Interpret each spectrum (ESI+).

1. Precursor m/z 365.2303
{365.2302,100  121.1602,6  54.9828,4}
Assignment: Best ion formula, uncertain: C19H34NaO5+. A better scan would help confirm this. RT 6.0 min.

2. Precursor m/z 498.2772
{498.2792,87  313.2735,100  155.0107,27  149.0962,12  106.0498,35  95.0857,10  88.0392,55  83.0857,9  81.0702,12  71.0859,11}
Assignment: Low-mass fragments fit 149.0962 C10H13O+, 106.0498 C3H8NO3+, 95.0857 C7H11+, 88.0392 C3H6NO2+, 83.0857 C6H11+, 81.0702 C6H9+, 71.0859 C5H11+. RT 6.1 min.

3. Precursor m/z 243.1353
{243.1359,100 [precursor]  197.1327,25  173.1320,7 [C13H17+ (loss of CH3NaO2)]  159.1172,8 [C12H15+ (loss of C2H5NaO2)]  157.1013,9 [C12H13+ (loss of C2H7NaO2)]  147.1172,8 [C11H15+ (loss of C3H5NaO2)]  145.1006,9 [C11H13+ (loss of C3H7NaO2)]  130.1093,6  107.0862,7 [C8H11+ (loss of C6H9NaO2)]  91.0539,6 [C7H7+ (loss of C7H13NaO2)]}
Assignment: Ion formula C14H20NaO2+; adduct and structure open. This ion alone may not settle the call. RT 6.1 min.

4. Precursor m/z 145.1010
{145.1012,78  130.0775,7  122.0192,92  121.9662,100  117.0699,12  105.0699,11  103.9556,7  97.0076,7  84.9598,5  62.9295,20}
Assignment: Best ion formula, uncertain: C11H13+. May be an in-source fragment. Some main peaks are unassigned, so the spectrum may be mixed. RT 6.1 min.

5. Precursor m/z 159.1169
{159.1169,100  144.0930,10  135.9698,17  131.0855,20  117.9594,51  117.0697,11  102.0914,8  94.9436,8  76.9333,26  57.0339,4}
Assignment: Ion formula C12H15+; adduct and structure open. A better scan would help confirm this. RT 6.2 min.

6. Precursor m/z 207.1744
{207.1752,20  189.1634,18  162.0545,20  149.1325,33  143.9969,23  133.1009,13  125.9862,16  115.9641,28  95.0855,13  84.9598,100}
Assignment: Ion formula C14H23O+; adduct and structure open. Some main peaks are unassigned, so the spectrum may be mixed. RT 6.2 min.

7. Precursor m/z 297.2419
{297.2418,32 [precursor]  279.2316,100 [C18H31O2+ (loss of H2O)]  261.2209,45 [C18H29O+ (loss of 2 H2O)]  123.1168,28 [C9H15+ (loss of C9H18O3)]  121.1012,35 [C9H13+ (loss of C9H20O3)]  109.1012,52 [C8H13+ (loss of C10H20O3)]  95.0856,93 [C7H11+]  81.0701,86 [C6H9+]  69.0702,32 [C5H9+]  67.0546,61 [C5H7+]}
Assignment: Tentatively the lipid FA 18:1;O2 (C18H34O4, [M+H-H2O]+). RT 6.2 min.

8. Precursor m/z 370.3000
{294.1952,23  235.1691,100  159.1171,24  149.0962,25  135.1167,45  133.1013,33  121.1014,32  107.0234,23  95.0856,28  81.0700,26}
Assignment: Low-mass fragments fit 159.1171 C12H15+, 149.0962 C10H13O+, 135.1167 C10H15+, 133.1013 C10H13+, 121.1014 C9H13+, 95.0856 C7H11+, 81.0700 C6H9+. RT 6.3 min.

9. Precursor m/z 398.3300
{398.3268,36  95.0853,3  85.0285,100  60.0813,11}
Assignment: Low-mass fragments fit 85.0285 C4H5O2+, 60.0813 C3H10N+. Often a marker: 85.0285 (the acylcarnitine marker); isomers are possible. RT 6.3 min.

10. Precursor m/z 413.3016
{413.3023,9 [precursor]  395.2899,10 [C22H39N2O4+ (loss of H2O)]  147.1169,5 [C11H15+]  145.0608,100 [C5H9N2O3+]  116.0341,16 [C4H6NO3+]  95.0859,7 [C7H11+]  81.0702,3}
Assignment: Likely formula C22H40N2O5 ([M+H]+, ion C22H41N2O5+). A better scan would help confirm this. RT 6.3 min.

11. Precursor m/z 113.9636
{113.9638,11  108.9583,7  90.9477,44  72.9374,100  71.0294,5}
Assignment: Probably not a sample metabolite as such: iron adduct ion, FeC2H4NO+. RT 6.5 min.

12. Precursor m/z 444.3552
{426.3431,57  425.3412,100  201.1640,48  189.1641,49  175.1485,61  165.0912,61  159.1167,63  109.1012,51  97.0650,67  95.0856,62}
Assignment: Ion formula C29H47O3+; adduct and structure open. What was isolated is the M+1 isotope of that ion. RT 6.5 min.

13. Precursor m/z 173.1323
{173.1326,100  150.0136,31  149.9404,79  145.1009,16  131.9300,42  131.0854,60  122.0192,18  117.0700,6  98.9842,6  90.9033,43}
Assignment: Best ion formula, uncertain: C13H17+. Some main peaks are unassigned, so the spectrum may be mixed. RT 6.5 min.

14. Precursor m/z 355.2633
{355.2644,63 [precursor]  271.2048,88 [C19H27O+ (loss of C5H8O)]  253.1948,100 [C19H25+ (loss of C5H10O2)]  159.1171,13 [C12H15+ (loss of C12H20O2)]  157.1017,17 [C12H13+ (loss of C12H22O2)]  133.1011,11 [C10H13+]  121.1008,12 [C9H13+]  109.1011,14 [C8H13+]  107.0859,14 [C8H11+]  95.0855,14 [C7H11+]}
Assignment: Best ion formula, uncertain: C24H35O2+. RT 6.5 min.

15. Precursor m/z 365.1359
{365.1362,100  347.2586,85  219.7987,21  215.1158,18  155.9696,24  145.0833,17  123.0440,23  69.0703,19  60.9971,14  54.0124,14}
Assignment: Best ion formula, uncertain: C20H22NaO5+. A better scan would help confirm this. RT 6.6 min.

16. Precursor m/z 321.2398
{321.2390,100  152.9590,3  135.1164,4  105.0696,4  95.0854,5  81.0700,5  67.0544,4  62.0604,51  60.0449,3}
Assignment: Ion formula C18H34NaO3+; adduct and structure open. This ion alone may not settle the call. RT 6.6 min.

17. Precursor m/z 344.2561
{344.2574,100 [precursor]  161.1322,5 [C12H17+ (loss of C8H18NNaO2)]  109.1016,4 [C8H13+]  95.0856,9 [C7H11+]  93.0697,5 [C7H9+]  56.9693,4}
Assignment: Tentatively the lipid NAE 18:3 (C20H35NO2, [M+Na]+). This ion alone may not settle the call. RT 6.6 min.

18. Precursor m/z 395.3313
{395.3332,100 [precursor]  175.1484,20 [C13H19+]  145.1011,16 [C11H13+]  137.0598,43  135.1171,15 [C10H15+]  121.1012,21 [C9H13+]  119.0854,41 [C9H11+]  107.0858,14 [C8H11+]  95.0856,21 [C7H11+]  81.0700,18 [C6H9+]}
Assignment: Best ion formula, uncertain: C28H43O+. A better scan would help confirm this. RT 6.6 min.
Structure candidates, most likely first: 0.21 ergosta-5,7,22,24(28)-tetraen-3beta-ol, C=C(C=CC(C)C1CCC2C3=CC=C4CC(O)CCC4(C)C3CCC21C)C(C)C as [M+H]+; 0.05 C#CC(C)(O)CCC(C)C1CCC2C3CC=C4CC(C)(O)CCC4(C)C3CCC12C as [M+H-H2O]+; 0.74 not listed

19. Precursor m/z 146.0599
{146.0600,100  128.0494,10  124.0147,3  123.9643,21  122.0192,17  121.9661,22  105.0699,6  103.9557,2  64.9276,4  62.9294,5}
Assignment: Ion formula C9H8NO+; adduct and structure open. RT 6.6 min.

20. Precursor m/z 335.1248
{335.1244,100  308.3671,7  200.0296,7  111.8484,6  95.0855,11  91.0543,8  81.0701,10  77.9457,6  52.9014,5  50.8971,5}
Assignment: Ion formula C19H20NaO4+; adduct and structure open. This ion alone may not settle the call. RT 6.7 min.

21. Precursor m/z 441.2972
{441.2975,100 [precursor]  203.1795,2 [C15H23+]  189.1640,2 [C14H21+]  177.1640,2 [C13H21+]  149.1319,2 [C11H17+]  135.1174,2 [C10H15+]  121.1008,2 [C9H13+]  109.1013,4 [C8H13+]  107.0853,2 [C8H11+]  95.0854,4 [C7H11+]}
Assignment: [M+Na]+ of C26H42O4; a weak lead is Maxacalcitol, C=C1C(=CC=C2CCCC3(C)C2CCC3C(C)OCCC(C)(C)O)CC(O)CC1O or something close to it. RT 6.7 min.
Structure candidates for C26H42O4 [M+Na]+, most likely first: 0.27 Maxacalcitol, C=C1C(=CC=C2CCCC3(C)C2CCC3C(C)OCCC(C)(C)O)CC(O)CC1O; 0.09 CCC1C(=O)C2C3CCC(C(C)CCC(=O)O)C3(C)CCC2C2(C)CCC(O)CC12; 0.05 C=C1C(=CC=C2CCCC3(C)C2CCC3C(C)COCC(C)(C)O)CC(O)CC1O; 0.04 CC1OC(O)C2C1C(O)CC1C3(C)CCC4C(C)(C)CCCC4(C)C3CC(=O)C21C; 0.55 not listed

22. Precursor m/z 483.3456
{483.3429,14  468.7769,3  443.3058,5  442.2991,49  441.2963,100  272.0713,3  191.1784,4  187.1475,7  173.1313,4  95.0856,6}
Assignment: Best ion formula, uncertain: C31H47O4+. A better scan would help confirm this. RT 6.7 min.

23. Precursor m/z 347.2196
{347.2188,100 [precursor]  320.1432,7  291.1573,26 [C15H24NaO4+ (loss of C4H8)]  247.2021,6 [C15H28NaO+ (loss of C4H4O3)]  235.0959,9  153.0656,6  138.1486,6  78.9657,6  55.0550,5 [C4H7+]}
Assignment: Best ion formula, uncertain: C19H32NaO4+. A better scan would help confirm this. RT 6.8 min.
Structure candidates for C19H32O4 [M+Na]+, most likely first: 0.25 Pironetin, CC=CCC(C)C(OC)C(C)C(O)CC1OC(=O)C=CC1CC; 0.75 not listed

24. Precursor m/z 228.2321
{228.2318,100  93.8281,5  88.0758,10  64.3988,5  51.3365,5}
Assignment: Ion formula C14H30NO+; adduct and structure open. A better scan would help confirm this. RT 6.9 min.

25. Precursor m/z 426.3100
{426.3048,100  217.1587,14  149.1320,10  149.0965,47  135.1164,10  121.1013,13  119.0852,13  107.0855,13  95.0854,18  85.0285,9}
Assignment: Best ion formula, uncertain: C28H41O3+. What was isolated is the M+1 isotope of that ion. RT 6.9 min.

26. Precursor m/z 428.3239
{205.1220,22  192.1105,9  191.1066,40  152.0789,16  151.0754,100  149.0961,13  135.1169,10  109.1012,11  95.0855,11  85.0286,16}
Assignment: Ion formula C28H43O3+; adduct and structure open. Class: Prenol lipids. What was isolated is the M+1 isotope of that ion. RT 6.9 min.

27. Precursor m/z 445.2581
{197.0807,100 [C10H13O4+]  195.1389,6 [C12H19O2+]  183.0649,9 [C9H11O4+]  177.1278,7 [C12H17O+]  155.0117,6  135.1166,10 [C10H15+]  119.0853,8 [C9H11+]  109.1014,10 [C8H13+]  90.9769,10  81.0701,11 [C6H9+]}
Assignment: Best ion formula, uncertain: C26H37O6+. RT 7.0 min.

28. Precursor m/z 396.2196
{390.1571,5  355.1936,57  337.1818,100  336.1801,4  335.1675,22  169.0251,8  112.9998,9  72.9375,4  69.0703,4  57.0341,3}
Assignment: Ranked ion formulas (unconfirmed): C21H34NO4S+, score 0.70. Top candidate: [M+H]+ of C21H33NO4S. Assuming C21H34NO4S+: assigned ions: 355.1936 C19H31O4S+, 337.1818 C19H29O3S+, 335.1675 C19H27O3S+. RT 7.0 min.

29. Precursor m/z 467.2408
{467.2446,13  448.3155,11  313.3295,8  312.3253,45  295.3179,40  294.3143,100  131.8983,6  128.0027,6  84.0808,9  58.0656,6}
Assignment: Best ion formula, uncertain: C26H36NaO6+. This ion alone may not settle the call. Some main peaks are unassigned, so the spectrum may be mixed. RT 7.0 min.

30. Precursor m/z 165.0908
{165.0909,100 [precursor]  148.0870,8  142.9669,22  137.0960,33 [C9H13O+ (loss of CO)]  124.0869,9  119.0856,10 [C9H11+ (loss of CH2O2)]  109.1012,18 [C8H13+ (loss of C2O2)]  95.0855,10 [C7H11+ (loss of C3H2O2)]  81.0699,7 [C6H9+ (loss of C4H4O2)]  67.0546,10 [C5H7+ (loss of C5H6O2)]}
Assignment: [M+H]+ of C10H12O2; best candidate, uncertain: Duroquinone, CC1=C(C)C(=O)C(C)=C(C)C1=O. RT 7.1 min.
Structure candidates for C10H12O2 [M+H]+, most likely first: 0.60 Duroquinone, CC1=C(C)C(=O)C(C)=C(C)C1=O; 0.04 CC1=C2CCC(C)C=C2OC1=O; 0.36 not listed

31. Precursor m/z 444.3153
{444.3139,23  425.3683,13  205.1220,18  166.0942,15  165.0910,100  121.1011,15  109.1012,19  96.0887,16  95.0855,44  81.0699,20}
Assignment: Low-mass fragments fit 121.1011 C9H13+, 109.1012 C8H13+, 95.0855 C7H11+, 81.0699 C6H9+. RT 7.1 min.

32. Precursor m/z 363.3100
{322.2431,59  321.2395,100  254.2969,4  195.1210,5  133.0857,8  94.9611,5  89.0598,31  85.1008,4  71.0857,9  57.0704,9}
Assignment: Ion formula C20H43O5+; adduct and structure open. Some main peaks are unassigned, so the spectrum may be mixed. RT 7.2 min.

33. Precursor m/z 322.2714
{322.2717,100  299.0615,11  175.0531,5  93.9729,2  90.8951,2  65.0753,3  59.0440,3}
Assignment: Ion formula C18H37NNaO2+; adduct and structure open. This ion alone may not settle the call. RT 7.3 min.

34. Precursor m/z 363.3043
{363.3047,100 [precursor]  322.2717,26  253.1952,8 [C19H25+ (loss of C8H14)]  225.1642,13 [C17H21+ (loss of C10H18)]  201.1638,12 [C15H21+ (loss of C12H18)]  187.1483,6 [C14H19+ (loss of C13H20)]  185.1325,6 [C14H17+ (loss of C13H22)]  175.1477,6 [C13H19+ (loss of C14H20)]  159.1163,8 [C12H15+]  95.0856,8 [C7H11+]}
Assignment: Best ion formula, uncertain: C27H39+. A better scan would help confirm this. RT 7.3 min.

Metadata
Organism or sample type: Mus musculus
Acquired on: Q Exactive
Run details: extract: methanol-water (1:1); treatment: BBS (control); sleep: ad libitum; strain: C57BL/6N; material: stool; latitude and longitude as deposited: 42.06 N, 87.67 W; method: C18 reverse phase, positive mode, Q Exactive; time: pre sleep deprivation
Dataset: ONR Primary - Stool
Tags: sleep, GNPS, ONR, Stool, Metabolomics
